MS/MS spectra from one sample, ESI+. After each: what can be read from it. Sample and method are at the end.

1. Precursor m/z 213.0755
88.0758 8
91.0665 5
107.0489 55 C7H7O+
123.0440 19 C7H7O2+ (loss of C3H6O3)
135.0440 21 C8H7O2+ methylenedioxybenzyl or methoxybenzoyl
140.0466 90 C7H8O3+•
153.0907 10
154.0650 36
154.1797 4
155.0701 96 C8H11O3+ (*c1cc(OC)c(O)c(OC)c1)
163.0387 100 C9H7O3+ (loss of CH6O2)
164.0422 6
167.0697 31 C9H11O3+ (loss of CH2O2)
168.0804 82
195.0639 5
195.1008 9
195.1484 9
213.0754 8 C10H13O5+ (precursor)
Likely Danielone, COc1cc(C(=O)CO)cc(OC)c1O (C10H12O5, [M+H]+). Estimated probability 0.73. Observed at 1.9 min.
Possible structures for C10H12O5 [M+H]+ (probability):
Danielone, COc1cc(C(=O)CO)cc(OC)c1O: 0.73
something else: 0.27

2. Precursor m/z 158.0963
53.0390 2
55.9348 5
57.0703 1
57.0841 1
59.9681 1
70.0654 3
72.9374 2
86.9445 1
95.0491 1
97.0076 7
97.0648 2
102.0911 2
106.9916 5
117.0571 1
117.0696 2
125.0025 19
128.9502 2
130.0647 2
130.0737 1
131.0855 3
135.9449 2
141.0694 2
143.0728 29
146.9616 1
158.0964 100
Composition C11H12N+; not identified further. Possibly formed in the source. Observed at 1.9 min.

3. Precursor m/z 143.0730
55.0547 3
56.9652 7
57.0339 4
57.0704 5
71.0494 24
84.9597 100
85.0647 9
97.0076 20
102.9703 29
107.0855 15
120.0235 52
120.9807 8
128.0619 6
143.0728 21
Unassigned. Observed at 1.9 min.

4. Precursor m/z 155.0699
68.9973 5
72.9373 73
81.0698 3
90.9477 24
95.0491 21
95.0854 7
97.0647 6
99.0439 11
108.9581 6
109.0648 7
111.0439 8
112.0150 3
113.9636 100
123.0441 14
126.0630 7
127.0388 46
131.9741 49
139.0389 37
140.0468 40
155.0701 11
Likely formula C8H10O3 ([M+H]+, ion C8H11O3+). Some main peaks are unassigned, so the spectrum may be mixed. Observed at 1.9 min.

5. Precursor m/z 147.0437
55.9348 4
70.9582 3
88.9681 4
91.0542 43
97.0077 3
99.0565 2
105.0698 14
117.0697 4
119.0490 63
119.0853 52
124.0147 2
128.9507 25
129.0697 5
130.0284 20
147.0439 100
Composition C9H7O2+; not identified further. Possibly formed in the source. Observed at 1.9 min.

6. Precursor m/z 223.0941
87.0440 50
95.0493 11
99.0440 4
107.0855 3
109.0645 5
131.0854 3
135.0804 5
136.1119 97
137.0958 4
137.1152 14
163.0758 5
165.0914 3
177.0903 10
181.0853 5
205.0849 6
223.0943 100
Tentative composition C10H16NaO4+. This spectrum alone may not be enough to confirm it. Observed at 1.9 min.

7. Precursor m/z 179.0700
91.0541 12 C7H7+ (loss of C3H4O3)
95.0490 5 C6H7O+ (loss of C4H4O2)
105.0697 11 C8H9+ (loss of C2H2O3)
107.0491 5 C7H7O+ (loss of C3H4O2)
107.0851 3
109.0650 5 C7H9O+ (loss of C3H2O2)
109.1011 5
119.0491 59 C8H7O+ (loss of C2H4O2)
119.0854 11
121.0640 3
133.1014 23
135.0800 4
137.0590 4
137.0961 10
147.0439 100 C9H7O2+ (loss of CH4O)
148.0471 4
151.0754 14 C9H11O2+ (loss of CO)
151.1120 6
161.0956 4
179.0716 28 C10H11O3+ (precursor)
Tentatively Methyl 4-hydroxycinnamate, COC(=O)C=Cc1ccc(O)cc1 or a related isomer (C10H10O3, [M+H]+). Estimated probability 0.53. Observed at 2.0 min.
Possible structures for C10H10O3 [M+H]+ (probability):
Methyl 4-hydroxycinnamate, COC(=O)C=Cc1ccc(O)cc1: 0.39
Coniferyl aldehyde, COc1cc(C=CC=O)ccc1O: 0.07
something else: 0.54

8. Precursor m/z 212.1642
70.0652 5 C4H8N+
87.0440 9 C4H7O2+
98.0600 49 C5H8NO+
107.0492 9 C7H7O+
116.0705 82 C5H10NO2+ (loss of C7H12)
140.0466 14
155.0701 19
163.0388 14
165.1386 3
167.0700 3
193.1335 38
194.1370 13
195.1489 6
212.1644 100 C12H22NO2+ (precursor)
Likely formula C12H21NO2 ([M+H]+, ion C12H22NO2+). Estimated probability 0.76. Observed at 2.0 min.
Possible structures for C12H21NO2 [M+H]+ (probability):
4-[2-(cyclohexen-1-yl)ethylamino]butanoic acid, O=C(O)CCCNCCC1=CCCCC1: 0.14
something else: 0.86

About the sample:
Sample origin: Homo sapiens
Mass spectrometer: Q Exactive
Time: visit 2
Material: stool
Treatment: sleep restriction/sleep loss
Method: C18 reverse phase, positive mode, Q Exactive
Extract: ethanol-water (9:1)
Dataset: ONR Primary - Stool
MassIVE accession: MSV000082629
